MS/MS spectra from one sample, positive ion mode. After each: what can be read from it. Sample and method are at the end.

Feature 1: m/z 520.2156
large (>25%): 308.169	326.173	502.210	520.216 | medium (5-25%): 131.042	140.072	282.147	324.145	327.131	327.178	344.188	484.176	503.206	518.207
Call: Ion C26H34NO10+, likely [M+H]+ of C26H33NO10; structure open. This scan alone may not settle the call. Confidence 0.81. RT 70 s.
Peak assignments: m/z 520.216 C26H34NO10+ (precursor); m/z 502.210 C26H32NO9+ loss of H2O; m/z 326.173 C20H24NO3+; m/z 324.145 C16H22NO6+; m/z 308.169 C13H26NO7+; m/z 282.147 C18H20NO2+; m/z 140.072 C7H10NO2+
Structure candidates for C26H33NO10 [M+H]+, most likely first: 14% O=C(O)C1OC(Oc2ccc3c4c2OC2C(O)CCC5(O)C(C3)N(CC3CC3)CCC425)C(O)C(O)C1O; 86% something else

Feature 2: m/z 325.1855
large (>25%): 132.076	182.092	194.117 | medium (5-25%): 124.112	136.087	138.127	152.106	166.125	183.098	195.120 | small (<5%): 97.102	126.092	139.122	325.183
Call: Ranked ion formulas (unconfirmed): C15H25N4O4+, score 0.66. If right, neutral C15H24N4O4, [M+H]+. Under C15H25N4O4+: main product ions: 194.117 C11H16NO2+, 182.092 C8H12N3O2+, 152.106 C9H14NO+, 138.127 C9H16N+, 136.087 C7H10N3+, 132.076 C4H10N3O2+, 126.092 C7H12NO+, 124.112 C8H14N+. RT 158 s.

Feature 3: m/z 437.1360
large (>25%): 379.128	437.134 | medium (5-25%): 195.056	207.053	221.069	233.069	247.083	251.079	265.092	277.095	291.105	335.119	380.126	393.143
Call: Ranked ion formulas (unconfirmed): C20H25N2O7S+, score 0.13. Neutral losses: CO2 to 393.143. RT 170 s.

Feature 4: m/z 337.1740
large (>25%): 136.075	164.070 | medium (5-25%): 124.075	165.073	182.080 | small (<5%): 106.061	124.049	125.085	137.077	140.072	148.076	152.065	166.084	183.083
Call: Tentative composition C15H26N2NaO5+. This ion alone may not settle the call. Confidence 0.57. RT 203 s.
Peak assignments: m/z 164.070 C9H10NO2+; m/z 148.076 C9H10NO+; m/z 136.075 C8H10NO+; m/z 124.075 C7H10NO+

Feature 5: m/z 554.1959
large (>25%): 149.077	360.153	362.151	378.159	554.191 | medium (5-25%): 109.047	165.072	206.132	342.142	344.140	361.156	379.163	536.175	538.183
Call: Ion C27H34ClFNO8+, likely [M+H]+ of C27H33ClFNO8; structure open. Confidence 0.89. RT 206 s.
Peak assignments: m/z 554.191 C27H34ClFNO8+ (precursor); m/z 342.142 C21H22ClFN+; m/z 165.072 C10H10FO+; m/z 149.077 C10H10F+
Structure candidates for C27H33ClFNO8 [M+H]+, most likely first: 13% O=C(O)C1OC(OC2(c3ccc(Cl)cc3)CCN(CCCC(O)c3ccc(F)cc3)CC2)C(O)C(O)C1O (in silico); 9% O=C(O)C1OC(OC(CCCN2CCC(O)(c3ccc(Cl)cc3)CC2)c2ccc(F)cc2)C(O)C(O)C1O (in silico); 78% something else

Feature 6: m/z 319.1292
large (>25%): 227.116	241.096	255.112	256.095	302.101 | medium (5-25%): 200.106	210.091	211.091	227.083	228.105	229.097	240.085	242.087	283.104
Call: Ion C16H19N2O5+, likely [M+H]+ of C16H18N2O5; structure open. Confidence 0.89. RT 208 s.
Peak assignments: m/z 302.101 C16H16NO5+ loss of NH3; m/z 256.095 C15H14NO3+ loss of CH5NO2; m/z 255.112 C15H15N2O2+ loss of CH2O2 + H2O; m/z 241.096 C14H13N2O2+ loss of C2H6O3; m/z 240.085 C11H14NO5+ loss of C5H5N; m/z 229.097 C13H13N2O2+ loss of C3H6O3; m/z 227.116 C14H15N2O+ loss of C2H4O4; m/z 227.083 C13H11N2O2+ loss of C3H8O3; m/z 210.091 C14H12NO+; m/z 200.106 C13H14NO+

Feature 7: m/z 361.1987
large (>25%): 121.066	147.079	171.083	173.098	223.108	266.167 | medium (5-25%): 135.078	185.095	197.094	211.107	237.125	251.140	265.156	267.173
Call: Likely prednisolone, CC12C=CC(=O)C=C1CCC1C2C(O)CC2(C)C1CCC2(O)C(=O)CO or a close isomer (C21H28O5, [M+H]+). Confidence 0.82. RT 224 s.
Peak assignments: m/z 267.173 C19H23O+ loss of C2H6O4; m/z 265.156 C19H21O+ loss of C2H8O4; m/z 251.140 C18H19O+; m/z 197.094 C14H13O+; m/z 185.095 C13H13O+; m/z 147.079 C10H11O+; m/z 135.078 C9H11O+; m/z 121.066 C8H9O+
Structure candidates for C21H28O5 [M+H]+, most likely first: 40% prednisolone, CC12C=CC(=O)C=C1CCC1C2C(O)CC2(C)C1CCC2(O)C(=O)CO; 14% CC12C=CC(=O)C=C1C(O)CC1C2CCC2(C)C1CCC2(O)C(=O)CO; 8% CC12C=CC(=O)C=C1CCC1C2CCC2(C)C(O)(C(=O)CO)CCC12O; 8% CC1CC2C3CCC4=CC(=O)C=CC4(C)C3C(O)CC2(O)C1C(=O)CO; 7% CC12C=CC(=O)C=C1CC(O)C1C2CCC2(C)C1CCC2(O)C(=O)CO; 23% something else

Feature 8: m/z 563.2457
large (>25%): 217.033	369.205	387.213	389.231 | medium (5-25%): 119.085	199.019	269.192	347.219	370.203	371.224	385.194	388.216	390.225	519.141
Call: Tentative composition C27H40NaO11+. Confidence 0.76. RT 226 s.
Peak assignments: m/z 387.213 C21H32NaO5+; m/z 385.194 C21H30NaO5+; m/z 269.192 C19H25O+; m/z 119.085 C9H11+

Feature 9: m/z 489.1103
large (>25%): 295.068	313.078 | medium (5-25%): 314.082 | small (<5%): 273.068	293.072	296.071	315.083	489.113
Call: Tentative composition C20H20F3N2O9+. Class: Organooxygen compounds. Confidence 0.53. RT 242 s.
Structure candidates for C20H19F3N2O9 [M+H]+, most likely first: 14% Cc1c(Nc2ncc(O)cc2C(=O)OC2OC(C(=O)O)C(O)C(O)C2O)cccc1C(F)(F)F; 86% something else

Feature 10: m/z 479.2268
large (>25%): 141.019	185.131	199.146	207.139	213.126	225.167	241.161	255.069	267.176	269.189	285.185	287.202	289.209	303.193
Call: Tentative composition C25H35O9+. Confidence 0.76. RT 242 s.
Peak assignments: m/z 303.193 C19H27O3+; m/z 287.202 C19H27O2+; m/z 285.185 C19H25O2+; m/z 269.189 C19H25O+; m/z 267.176 C19H23O+; m/z 255.069 C8H15O9+; m/z 213.126 C15H17O+; m/z 207.139 C13H19O2+; m/z 199.146 C15H19+; m/z 185.131 C14H17+; m/z 141.019 C6H5O4+
Structure candidates for C25H34O9 [M+H]+, most likely first: 23% 4-Hadg, CC12CCC3C(CCC4=C(OC5OC(C(=O)O)C(O)C(O)C5O)C(=O)CCC43C)C1CCC2=O; 77% something else

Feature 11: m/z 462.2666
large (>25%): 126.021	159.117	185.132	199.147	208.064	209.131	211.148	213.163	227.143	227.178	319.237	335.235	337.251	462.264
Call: Tentative composition C26H40NO4S+. This scan alone may not settle the call. Confidence 0.72. RT 255 s.
Peak assignments: m/z 462.264 C26H40NO4S+ (precursor); m/z 337.251 C24H33O+; m/z 335.235 C24H31O+; m/z 227.178 C17H23+; m/z 227.143 C16H19O+; m/z 213.163 C16H21+; m/z 211.148 C16H19+; m/z 209.131 C16H17+; m/z 208.064 C7H14NO4S+; m/z 199.147 C15H19+; m/z 185.132 C14H17+; m/z 159.117 C12H15+; m/z 126.021 C2H8NO3S+

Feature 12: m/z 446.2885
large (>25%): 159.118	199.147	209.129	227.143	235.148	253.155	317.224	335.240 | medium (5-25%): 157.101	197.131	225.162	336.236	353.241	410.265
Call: Tentatively 7-oxo-glycodeoxycholate, CC(CCC(=O)NCC(=O)O)C1CCC2C3C(=O)CC4CC(O)CCC4(C)C3CC(O)C12C or a related isomer (C26H41NO6, [M+H-H2O]+). Class: Steroids and steroid derivatives. Confidence 0.51. RT 258 s.
Peak assignments: m/z 410.265 C26H36NO3+ loss of 2 H2O; m/z 335.240 C24H31O+; m/z 317.224 C24H29+; m/z 235.148 C18H19+; m/z 227.143 C16H19O+; m/z 225.162 C17H21+; m/z 199.147 C15H19+; m/z 197.131 C15H17+; m/z 159.118 C12H15+; m/z 157.101 C12H13+
Structure candidates for C26H41NO6 [M+H-H2O]+, most likely first: 43% 7-oxo-glycodeoxycholate, CC(CCC(=O)NCC(=O)O)C1CCC2C3C(=O)CC4CC(O)CCC4(C)C3CC(O)C12C; 57% something else

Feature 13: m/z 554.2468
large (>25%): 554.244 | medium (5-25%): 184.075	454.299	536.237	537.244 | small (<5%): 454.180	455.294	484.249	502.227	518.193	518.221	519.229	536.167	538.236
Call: Neutral losses: H2O to 536.237, 2 H2O to 518.221. RT 263 s.

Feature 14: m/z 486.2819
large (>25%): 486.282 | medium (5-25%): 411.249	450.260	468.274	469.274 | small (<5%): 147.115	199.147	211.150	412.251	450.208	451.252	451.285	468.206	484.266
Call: The ion is C25H44NO6S+. This scan alone may not settle the call. RT 268 s.

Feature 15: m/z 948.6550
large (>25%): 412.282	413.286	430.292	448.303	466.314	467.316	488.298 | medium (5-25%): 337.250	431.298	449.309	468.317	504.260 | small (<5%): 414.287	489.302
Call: Tentative composition C52H90N3O12+. This ion alone may not settle the call. Confidence 0.61. RT 278 s.

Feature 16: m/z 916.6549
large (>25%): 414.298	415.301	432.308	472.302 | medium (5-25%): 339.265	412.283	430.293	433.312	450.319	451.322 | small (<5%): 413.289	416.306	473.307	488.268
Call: Tentative composition C52H90N3O10+. This ion alone may not settle the call. Confidence 0.81. RT 309 s.

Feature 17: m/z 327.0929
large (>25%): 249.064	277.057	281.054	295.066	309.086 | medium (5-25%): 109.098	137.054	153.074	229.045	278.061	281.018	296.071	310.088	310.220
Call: Ranked ion formulas (unconfirmed): C15H16N2NaO5+, score 0.15. Neutral losses: CH4O to 295.066. RT 313 s.

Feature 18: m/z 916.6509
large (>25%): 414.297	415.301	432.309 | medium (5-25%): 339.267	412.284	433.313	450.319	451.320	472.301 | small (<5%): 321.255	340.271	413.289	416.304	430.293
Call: Tentative composition C52H90N3O10+. This ion alone may not settle the call. Confidence 0.62. RT 314 s.

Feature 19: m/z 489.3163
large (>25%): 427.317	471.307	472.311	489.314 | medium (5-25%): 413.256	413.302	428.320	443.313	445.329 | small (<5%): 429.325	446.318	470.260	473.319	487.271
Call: Ion C27H46NaO6+, likely [M+Na]+ of C27H46O6; structure open. Confidence 0.98. RT 314 s.
Peak assignments: m/z 489.314 C27H46NaO6+ (precursor); m/z 471.307 C27H44NaO5+ loss of H2O; m/z 445.329 C26H46NaO4+ loss of CO2; m/z 443.313 C26H44NaO4+ loss of CH2O2; m/z 427.317 C26H44NaO3+ loss of CH2O3
Structure candidates for C27H46O6 [M+Na]+, most likely first: 7% CC(CCC(O)C(C)C(=O)O)C1CCC2C3C(O)CC4CC(O)CCC4(C)C3CC(O)C12C; 5% CC(CCCC(C)(O)C(=O)O)C1CCC2C3C(O)CC4CC(O)CCC4(C)C3CC(O)C12C; 88% something else

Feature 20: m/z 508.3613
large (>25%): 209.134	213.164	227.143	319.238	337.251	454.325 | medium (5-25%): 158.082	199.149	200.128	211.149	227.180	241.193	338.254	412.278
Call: The ion is C29H50NO6+. Class: Steroids and steroid derivatives. Confidence 1.00. RT 316 s.
Peak assignments: m/z 241.193 C18H25+; m/z 227.180 C17H23+; m/z 227.143 C16H19O+; m/z 213.164 C16H21+; m/z 211.149 C16H19+; m/z 209.134 C16H17+; m/z 200.128 C10H18NO3+; m/z 199.149 C15H19+; m/z 158.082 C7H12NO3+

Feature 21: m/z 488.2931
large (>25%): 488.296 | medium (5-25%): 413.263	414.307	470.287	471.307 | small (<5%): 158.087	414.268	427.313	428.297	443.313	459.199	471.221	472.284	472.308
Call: The ion is C26H43NNaO6+. This scan alone may not settle the call. RT 318 s.

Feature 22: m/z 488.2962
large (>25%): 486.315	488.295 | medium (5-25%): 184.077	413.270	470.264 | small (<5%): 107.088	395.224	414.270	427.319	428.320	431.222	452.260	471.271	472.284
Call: The ion is C26H43NNaO6+. This scan alone may not settle the call. RT 324 s.

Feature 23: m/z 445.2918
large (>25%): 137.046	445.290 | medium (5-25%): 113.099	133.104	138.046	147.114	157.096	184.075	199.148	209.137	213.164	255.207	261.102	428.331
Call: Tentative composition C25H42NaO5+. This scan alone may not settle the call. Some main peaks are unassigned, so the spectrum may be mixed. RT 341 s.

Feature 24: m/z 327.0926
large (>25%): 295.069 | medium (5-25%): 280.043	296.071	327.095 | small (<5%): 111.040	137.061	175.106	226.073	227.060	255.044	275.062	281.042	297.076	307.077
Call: Ion C15H14F3N2O3+, likely [M+H]+ of C15H13F3N2O3; structure open. Confidence 0.74. RT 346 s.
Peak assignments: m/z 327.095 C15H14F3N2O3+ (precursor); m/z 295.069 C14H10F3N2O2+ loss of CH4O
Structure candidates for C15H13F3N2O3 [M+H]+, most likely first: 46% COC(=O)c1cccnc1Nc1ccc(OC)c(C(F)(F)F)c1; 54% something else

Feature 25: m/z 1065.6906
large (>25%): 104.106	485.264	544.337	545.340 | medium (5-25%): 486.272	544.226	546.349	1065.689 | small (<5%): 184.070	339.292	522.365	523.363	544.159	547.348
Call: The ion is C52H104N2NaO14P2+. Some main peaks are unassigned, so the spectrum may be mixed. RT 365 s.

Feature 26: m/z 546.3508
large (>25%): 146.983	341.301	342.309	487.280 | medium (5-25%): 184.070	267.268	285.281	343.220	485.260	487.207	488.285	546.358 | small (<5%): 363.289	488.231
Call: Likely the lipid LPC 18:0 (C26H54NO7P, [M+Na]+). Confidence 0.75. RT 379 s.
Peak assignments: m/z 546.358 C26H54NNaO7P+ (precursor); m/z 487.280 C23H45NaO7P+ loss of C3H9N; m/z 343.220 C15H36O6P+; m/z 341.301 C21H41O3+; m/z 285.281 C18H37O2+; m/z 267.268 C18H35O+

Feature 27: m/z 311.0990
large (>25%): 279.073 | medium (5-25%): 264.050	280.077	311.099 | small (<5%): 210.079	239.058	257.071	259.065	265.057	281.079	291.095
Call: [M+H]+ of C15H13F3N2O2; best candidate, uncertain: COC(=O)c1cccnc1Nc1cccc(C(F)(F)F)c1C. Confidence 0.70. RT 411 s.
Peak assignments: m/z 311.099 C15H14F3N2O2+ (precursor); m/z 279.073 C14H10F3N2O+ loss of CH4O; m/z 259.065 C14H9F2N2O+ loss of CH5FO
Structure candidates for C15H13F3N2O2 [M+H]+, most likely first: 70% COC(=O)c1cccnc1Nc1cccc(C(F)(F)F)c1C; 30% something else

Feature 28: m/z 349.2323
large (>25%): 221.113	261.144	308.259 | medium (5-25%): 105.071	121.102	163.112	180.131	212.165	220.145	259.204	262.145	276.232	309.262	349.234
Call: Ion C19H34NaO4+, likely [M+Na]+ of C19H34O4; structure open. Confidence 0.76. RT 413 s.
Peak assignments: m/z 349.234 C19H34NaO4+ (precursor); m/z 261.144 C14H22NaO3+ loss of C5H12O; m/z 221.113 C11H18NaO3+; m/z 163.112 C11H15O+; m/z 121.102 C9H13+; m/z 105.071 C8H9+

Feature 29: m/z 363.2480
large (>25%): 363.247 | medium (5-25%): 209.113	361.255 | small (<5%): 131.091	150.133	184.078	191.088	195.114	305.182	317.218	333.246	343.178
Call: Tentative composition C20H36NaO4+. This scan alone may not settle the call. RT 422 s.

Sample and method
Source given for the study: animalia
Instrument: maXis
Preparation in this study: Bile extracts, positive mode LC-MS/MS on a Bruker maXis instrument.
Material: bile
Method: positive mode LC-MS/MS, maXis
Study: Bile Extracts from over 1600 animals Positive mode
